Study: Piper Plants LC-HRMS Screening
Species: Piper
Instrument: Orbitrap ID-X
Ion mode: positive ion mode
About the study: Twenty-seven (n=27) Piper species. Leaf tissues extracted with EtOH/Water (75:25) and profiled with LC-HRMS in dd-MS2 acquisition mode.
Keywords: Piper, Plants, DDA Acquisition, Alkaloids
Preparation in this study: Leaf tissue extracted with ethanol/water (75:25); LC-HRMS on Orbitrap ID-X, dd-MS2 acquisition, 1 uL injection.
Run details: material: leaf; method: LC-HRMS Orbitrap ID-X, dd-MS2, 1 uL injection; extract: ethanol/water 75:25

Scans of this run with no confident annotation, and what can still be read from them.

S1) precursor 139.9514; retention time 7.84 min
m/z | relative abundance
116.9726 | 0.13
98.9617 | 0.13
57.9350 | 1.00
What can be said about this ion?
Likely inorganic or metal-containing ion.

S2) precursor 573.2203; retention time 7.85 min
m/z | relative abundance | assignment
300.1107 | 0.74 | 
299.1083 | 1.00 | C12H20NaO7+
298.1050 | 0.77 | C15H17NNaO4+
What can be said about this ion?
C30H34N2NaO8+; most likely C15H17NO4 as [2M+Na]+. No structure assigned. This ion alone may not settle the call.

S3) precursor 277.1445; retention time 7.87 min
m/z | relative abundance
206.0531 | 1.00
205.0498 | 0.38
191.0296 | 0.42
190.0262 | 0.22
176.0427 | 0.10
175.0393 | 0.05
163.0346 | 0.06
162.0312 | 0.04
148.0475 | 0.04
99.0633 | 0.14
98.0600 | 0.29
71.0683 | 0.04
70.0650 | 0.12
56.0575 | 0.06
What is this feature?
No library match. No confident formula. Fragments with one fitting formula: 98.0600 C5H8NO+, 70.0650 C4H8N+.

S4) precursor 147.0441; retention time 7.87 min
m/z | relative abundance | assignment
147.0444 | 0.06 | C9H7O2+ precursor
123.9646 | 0.05 | 
119.0490 | 0.18 | C8H7O+
115.0542 | 0.06 | 
105.9536 | 0.15 | 
105.0693 | 0.05 | 
101.0787 | 0.08 | 
91.0540 | 0.70 | C7H7+
83.0682 | 0.09 | 
82.0648 | 0.04 | 
79.0540 | 0.11 | 
76.0304 | 0.04 | 
65.0383 | 0.29 | C5H5+
64.9270 | 1.00 | 
Identity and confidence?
Composition C9H7O2+; not identified further.

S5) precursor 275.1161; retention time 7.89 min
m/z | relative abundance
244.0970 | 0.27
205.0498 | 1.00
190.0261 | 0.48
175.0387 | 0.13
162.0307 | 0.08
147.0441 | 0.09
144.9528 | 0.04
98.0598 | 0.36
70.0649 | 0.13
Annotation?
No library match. No confident formula. Fragments with one fitting formula: 98.0598 C5H8NO+, 70.0649 C4H8N+.

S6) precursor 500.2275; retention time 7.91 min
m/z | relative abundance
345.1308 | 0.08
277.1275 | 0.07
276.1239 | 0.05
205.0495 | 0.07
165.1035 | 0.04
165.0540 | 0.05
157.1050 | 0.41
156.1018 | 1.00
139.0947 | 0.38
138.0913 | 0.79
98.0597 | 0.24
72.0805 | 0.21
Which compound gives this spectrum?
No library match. No confident formula. Fragments with one fitting formula: 156.1018 C8H14NO2+, 138.0913 C8H12NO+, 98.0597 C5H8NO+, 72.0805 C4H10N+.

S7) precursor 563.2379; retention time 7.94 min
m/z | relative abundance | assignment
478.1483 | 0.03 | 
464.1692 | 0.90 | C26H26NO7+
450.1539 | 0.13 | C25H24NO7+
434.1591 | 0.23 | C25H24NO6+
420.1448 | 0.04 | 
404.1488 | 0.04 | 
403.1416 | 0.02 | 
379.0808 | 0.98 | C21H15O7+
364.0571 | 0.37 | C20H12O7+•
349.0699 | 0.78 | C20H13O6+
321.0757 | 0.09 | C19H13O5+
112.0754 | 1.00 | C6H10NO+
98.0597 | 0.21 | C5H8NO+
84.0804 | 0.03 | 
Best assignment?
C31H35N2O8+; most likely C31H34N2O8 as [M+H]+. No structure assigned.

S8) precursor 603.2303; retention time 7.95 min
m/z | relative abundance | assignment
603.2328 | 1.00 | C31H36N2NaO9+ precursor
585.2216 | 0.27 | C31H34N2NaO8+
573.2211 | 0.16 | C30H34N2NaO8+
571.2023 | 0.09 | C30H32N2NaO8+
490.1483 | 0.35 | C27H24NO8+
486.1169 | 0.56 | 
474.1533 | 0.11 | C27H24NO7+
472.1388 | 0.20 | 
464.1683 | 0.10 | 
458.1209 | 0.25 | C24H21NNaO7+
433.1762 | 0.09 | 
336.1242 | 0.08 | 
259.1421 | 0.15 | C13H20N2NaO2+
152.0704 | 0.48 | C8H10NO2+
What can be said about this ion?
Tentative composition C31H36N2NaO9+. This scan alone may not settle the call.
Chance of each structure for C31H36N2O9 [M+Na]+: COc1cc2c(cc1C1C(C(=O)N3CCCC3)C(c3cc4c(c(OC)c3OC)OCO4)C1C(=O)N1CCCC1)OCO2 (0.18); COc1cc2c(cc1C1C(C(=O)N3CCCC3)C(c3cc4c(cc3OC)OCO4)C1C(=O)N1CCC(OC)C1)OCO2 (0.03); not listed (0.79)

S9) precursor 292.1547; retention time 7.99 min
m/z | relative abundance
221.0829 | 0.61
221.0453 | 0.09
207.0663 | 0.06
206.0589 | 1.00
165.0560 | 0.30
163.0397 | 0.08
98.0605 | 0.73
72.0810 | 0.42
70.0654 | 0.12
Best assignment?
Tentative composition C16H22NO4+.

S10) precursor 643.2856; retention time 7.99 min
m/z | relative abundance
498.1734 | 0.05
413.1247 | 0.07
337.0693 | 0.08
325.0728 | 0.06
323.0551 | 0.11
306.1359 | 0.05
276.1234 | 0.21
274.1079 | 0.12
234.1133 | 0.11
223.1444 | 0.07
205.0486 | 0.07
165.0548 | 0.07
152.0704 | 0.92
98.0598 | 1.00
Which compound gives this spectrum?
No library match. No confident formula. Fragments with one fitting formula: 152.0704 C8H10NO2+, 98.0598 C5H8NO+.

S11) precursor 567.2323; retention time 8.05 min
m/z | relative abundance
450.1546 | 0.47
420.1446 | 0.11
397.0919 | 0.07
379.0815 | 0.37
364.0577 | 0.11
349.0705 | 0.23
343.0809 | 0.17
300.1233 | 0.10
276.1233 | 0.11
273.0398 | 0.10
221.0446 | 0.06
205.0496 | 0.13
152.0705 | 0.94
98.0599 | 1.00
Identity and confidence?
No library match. No confident formula. Fragments with one fitting formula: 152.0705 C8H10NO2+, 98.0599 C5H8NO+.

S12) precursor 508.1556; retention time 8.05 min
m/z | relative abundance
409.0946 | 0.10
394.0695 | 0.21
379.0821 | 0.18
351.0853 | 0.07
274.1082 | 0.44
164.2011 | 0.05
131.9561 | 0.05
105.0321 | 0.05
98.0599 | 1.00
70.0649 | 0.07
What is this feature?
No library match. No confident formula. Fragments with one fitting formula: 98.0599 C5H8NO+, 70.0649 C4H8N+.

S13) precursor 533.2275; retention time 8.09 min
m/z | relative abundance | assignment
455.7418 | 0.02 | 
434.2243 | 0.05 | 
434.1594 | 0.68 | C25H24NO6+
420.1437 | 0.08 | C24H22NO6+
352.7475 | 0.02 | 
349.0701 | 1.00 | C20H13O6+
339.1399 | 0.02 | 
334.0466 | 0.33 | C19H10O6+•
334.0060 | 0.04 | 
319.0598 | 0.73 | C19H11O5+
313.2490 | 0.02 | 
284.9051 | 0.03 | 
112.0753 | 0.40 | C6H10NO+
98.0595 | 0.06 | C5H8NO+
Annotation?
Tentative composition C30H33N2O7+.

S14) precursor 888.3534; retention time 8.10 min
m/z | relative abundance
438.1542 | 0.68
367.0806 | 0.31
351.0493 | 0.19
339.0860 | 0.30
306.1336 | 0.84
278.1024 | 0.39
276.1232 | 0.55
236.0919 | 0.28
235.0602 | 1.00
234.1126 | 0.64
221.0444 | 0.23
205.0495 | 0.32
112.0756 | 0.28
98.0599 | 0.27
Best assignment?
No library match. No confident formula. Fragments with one fitting formula: 112.0756 C6H10NO+, 98.0599 C5H8NO+.

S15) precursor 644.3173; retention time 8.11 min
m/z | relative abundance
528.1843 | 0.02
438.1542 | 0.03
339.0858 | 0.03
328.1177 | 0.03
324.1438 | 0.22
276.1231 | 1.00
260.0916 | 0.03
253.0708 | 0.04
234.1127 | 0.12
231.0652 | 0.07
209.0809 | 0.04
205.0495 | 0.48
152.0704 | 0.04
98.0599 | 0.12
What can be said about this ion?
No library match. Candidate ion formulas, none certain: C33H46N3O10+ 0.15. Fragments with one fitting formula: 98.0599 C5H8NO+.

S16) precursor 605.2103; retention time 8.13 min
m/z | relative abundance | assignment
531.2092 | 0.16 | C28H32N2NaO7+
499.1825 | 0.03 | 
460.1391 | 0.03 | 
418.1261 | 0.08 | 
354.0926 | 0.04 | 
335.0876 | 0.05 | 
330.1313 | 0.04 | C16H21NNaO5+
310.1049 | 0.05 | C16H17NNaO4+
298.1049 | 1.00 | C15H17NNaO4+
283.0814 | 0.03 | 
256.0939 | 0.24 | C13H15NNaO3+
241.0685 | 0.03 | 
234.1132 | 0.03 | 
152.0700 | 0.10 | C8H10NO2+
What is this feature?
C30H34N2NaO10+; most likely C30H34N2O10 as [M+Na]+. No structure assigned. This ion alone may not settle the call.

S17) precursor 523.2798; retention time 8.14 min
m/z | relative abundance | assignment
276.1232 | 1.00 | C15H18NO4+
262.1438 | 0.39 | C15H20NO3+
248.1283 | 0.25 | C14H18NO3+
205.0496 | 0.65 | C11H9O4+
191.0703 | 0.13 | C11H11O3+
177.0548 | 0.38 | C10H9O3+
145.0285 | 0.04 | 
98.0600 | 0.03 | 
72.0807 | 0.05 | C4H10N+
What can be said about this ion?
C30H39N2O6+; most likely C15H19NO3 as [2M+H]+. No structure assigned. This ion alone may not settle the call.

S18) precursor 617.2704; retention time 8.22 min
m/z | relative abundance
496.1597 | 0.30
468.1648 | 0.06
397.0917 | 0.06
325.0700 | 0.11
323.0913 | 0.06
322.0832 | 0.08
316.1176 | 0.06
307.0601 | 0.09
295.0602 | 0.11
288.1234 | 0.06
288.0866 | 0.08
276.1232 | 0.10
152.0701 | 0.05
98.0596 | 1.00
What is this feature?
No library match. No confident formula. Fragments with one fitting formula: 152.0701 C8H10NO2+, 98.0596 C5H8NO+.

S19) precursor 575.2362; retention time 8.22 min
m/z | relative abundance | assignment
575.2351 | 1.00 | C30H36N2NaO8+ precursor
560.2050 | 0.05 | 
462.1489 | 0.05 | 
448.1354 | 0.34 | C23H23NNaO7+
365.0976 | 0.09 | 
312.1194 | 0.18 | C16H19NNaO4+
310.1050 | 0.09 | C16H17NNaO4+
300.1205 | 0.04 | C15H19NNaO4+
298.1042 | 0.10 | C15H17NNaO4+
286.1049 | 0.07 | C14H17NNaO4+
152.0693 | 0.05 | C8H10NO2+
95.0851 | 0.06 | C7H11+
83.0848 | 0.05 | C6H11+
81.0697 | 0.06 | C6H9+
What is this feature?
C30H36N2NaO8+; most likely C30H36N2O8 as [M+Na]+. No structure assigned. This ion alone may not settle the call.

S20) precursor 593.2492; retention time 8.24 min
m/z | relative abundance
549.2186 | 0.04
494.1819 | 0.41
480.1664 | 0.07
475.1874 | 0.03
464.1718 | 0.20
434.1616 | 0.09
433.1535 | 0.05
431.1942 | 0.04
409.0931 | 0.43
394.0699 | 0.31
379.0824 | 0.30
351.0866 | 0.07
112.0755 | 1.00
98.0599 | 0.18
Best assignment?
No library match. No confident formula. Fragments with one fitting formula: 112.0755 C6H10NO+, 98.0599 C5H8NO+.

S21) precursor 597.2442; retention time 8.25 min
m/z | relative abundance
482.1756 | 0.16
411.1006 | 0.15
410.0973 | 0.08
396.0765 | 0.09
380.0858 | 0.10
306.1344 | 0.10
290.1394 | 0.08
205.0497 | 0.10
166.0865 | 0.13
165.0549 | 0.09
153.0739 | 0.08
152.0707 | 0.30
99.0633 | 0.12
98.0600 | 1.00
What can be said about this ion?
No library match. No confident formula. Fragments with one fitting formula: 166.0865 C9H12NO2+, 152.0707 C8H10NO2+, 98.0600 C5H8NO+.

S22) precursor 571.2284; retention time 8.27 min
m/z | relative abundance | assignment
458.1170 | 0.05 | 
442.1251 | 0.06 | 
428.1086 | 0.06 | 
411.0706 | 0.10 | C21H15O9+
385.0923 | 0.06 | C20H17O8+
380.1111 | 0.05 | C21H18NO6+
278.1011 | 0.06 | C14H16NO5+
276.1232 | 1.00 | C15H18NO4+
250.1070 | 0.21 | C13H16NO4+
205.0493 | 0.73 | C11H9O4+
165.0544 | 0.06 | C9H9O3+
153.0737 | 0.05 | 
152.0702 | 0.17 | C8H10NO2+
98.0597 | 0.14 | C5H8NO+
Best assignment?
C29H35N2O10+; most likely C29H34N2O10 as [M+H]+. No structure assigned.

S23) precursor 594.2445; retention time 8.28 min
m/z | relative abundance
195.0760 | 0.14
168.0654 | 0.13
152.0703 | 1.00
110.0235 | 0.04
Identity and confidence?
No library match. Candidate ion formulas, none certain: C31H36N3O9+ 0.15. Fragments with one fitting formula: 168.0654 C8H10NO3+, 152.0703 C8H10NO2+.

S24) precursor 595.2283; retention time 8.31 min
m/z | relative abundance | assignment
524.1550 | 0.15 | C27H26NO10+
496.1651 | 0.16 | 
453.0824 | 0.80 | C23H17O10+
425.0882 | 0.58 | 
410.0654 | 0.19 | 
395.0772 | 0.60 | 
394.0698 | 1.00 | 
372.1089 | 0.43 | C22H16N2O4+•
332.1129 | 0.15 | C17H18NO6+
234.1131 | 0.57 | 
195.1494 | 0.37 | C11H19N2O+
165.0544 | 0.13 | C9H9O3+
152.0706 | 0.37 | C8H10NO2+
98.0599 | 0.58 | C5H8NO+
Annotation?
Tentative composition C31H35N2O10+. This ion alone may not settle the call.

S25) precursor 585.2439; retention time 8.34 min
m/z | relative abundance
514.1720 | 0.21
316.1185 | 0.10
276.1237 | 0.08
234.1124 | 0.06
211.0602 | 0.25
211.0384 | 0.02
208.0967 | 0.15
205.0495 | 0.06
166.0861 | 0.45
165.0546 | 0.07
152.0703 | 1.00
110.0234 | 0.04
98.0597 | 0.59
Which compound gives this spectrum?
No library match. Candidate ion formulas, none certain: C30H37N2O10+ 0.26. Fragments with one fitting formula: 166.0861 C9H12NO2+, 152.0703 C8H10NO2+, 98.0597 C5H8NO+.

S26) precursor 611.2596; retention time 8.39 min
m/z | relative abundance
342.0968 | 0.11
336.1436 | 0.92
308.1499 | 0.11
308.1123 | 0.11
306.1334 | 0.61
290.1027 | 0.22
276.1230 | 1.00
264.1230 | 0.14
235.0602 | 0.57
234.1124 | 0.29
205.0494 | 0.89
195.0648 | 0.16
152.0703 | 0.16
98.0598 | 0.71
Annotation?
Possibly a dimer of the ion at 306.1334. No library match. Candidate ion formulas, none certain: C32H39N2O10+ 0.22. Fragments with one fitting formula: 152.0703 C8H10NO2+, 98.0598 C5H8NO+.

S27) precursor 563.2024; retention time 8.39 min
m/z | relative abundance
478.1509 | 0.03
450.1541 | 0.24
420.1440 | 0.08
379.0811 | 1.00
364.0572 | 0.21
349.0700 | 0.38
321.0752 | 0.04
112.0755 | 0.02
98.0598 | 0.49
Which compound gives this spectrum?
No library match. Candidate ion formulas, none certain: C30H31N2O9+ 0.30. Fragments with one fitting formula: 98.0598 C5H8NO+.

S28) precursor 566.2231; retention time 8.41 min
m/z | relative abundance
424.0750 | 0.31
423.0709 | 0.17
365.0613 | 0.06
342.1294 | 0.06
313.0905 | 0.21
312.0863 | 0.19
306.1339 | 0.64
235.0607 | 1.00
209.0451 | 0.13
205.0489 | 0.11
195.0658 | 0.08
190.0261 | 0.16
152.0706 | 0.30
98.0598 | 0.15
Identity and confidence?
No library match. No confident formula. Fragments with one fitting formula: 152.0706 C8H10NO2+, 98.0598 C5H8NO+.

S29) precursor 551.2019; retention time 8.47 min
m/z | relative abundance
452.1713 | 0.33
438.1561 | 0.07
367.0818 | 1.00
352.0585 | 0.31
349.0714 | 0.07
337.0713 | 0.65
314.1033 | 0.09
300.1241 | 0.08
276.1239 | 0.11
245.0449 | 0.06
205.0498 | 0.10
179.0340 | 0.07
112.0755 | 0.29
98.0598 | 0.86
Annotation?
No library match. No confident formula. Fragments with one fitting formula: 112.0755 C6H10NO+, 98.0598 C5H8NO+.
